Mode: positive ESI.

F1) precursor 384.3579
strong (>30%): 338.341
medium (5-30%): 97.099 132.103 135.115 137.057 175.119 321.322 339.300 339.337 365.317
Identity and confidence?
Best ion formula, uncertain: C22H46N3O2+. Observed at 462 s.

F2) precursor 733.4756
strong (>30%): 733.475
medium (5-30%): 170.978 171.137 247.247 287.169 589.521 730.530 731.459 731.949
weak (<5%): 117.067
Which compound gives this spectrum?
Best ion formula, uncertain: C36H70NaO13+. This scan alone may not settle the call. Observed at 420 s.

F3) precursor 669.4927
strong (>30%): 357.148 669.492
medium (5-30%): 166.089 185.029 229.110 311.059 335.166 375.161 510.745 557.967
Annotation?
Best ion formula, uncertain: C36H70NaO9+. Another ion of the same compound would help confirm this. Observed at 320 s.

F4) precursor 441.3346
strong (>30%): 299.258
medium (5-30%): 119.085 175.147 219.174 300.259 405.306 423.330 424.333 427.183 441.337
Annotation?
Composition C29H45O3+; not identified further. This scan alone may not settle the call. Observed at 323 s.
Annotated peaks: m/z 119.085 C9H11+; m/z 175.147 C13H19+; m/z 219.174 C15H23O+; m/z 299.258 C18H35O3+; m/z 424.333 C29H44O2+•; m/z 441.337 C29H45O3+ precursor

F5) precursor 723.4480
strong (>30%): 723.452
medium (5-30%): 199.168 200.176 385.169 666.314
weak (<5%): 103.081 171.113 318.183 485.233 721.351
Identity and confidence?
Best ion formula, uncertain: C34H68NaO14+. This scan alone may not settle the call. Observed at 336 s.

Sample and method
Species: Homo sapiens
Instrument: maXis impact HD
Material: stool (fecal swab)
Extract: 90% ethanol-water
Method: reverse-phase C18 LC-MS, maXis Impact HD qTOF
Project: American Gut Phase 1 - Metabolomics
MassIVE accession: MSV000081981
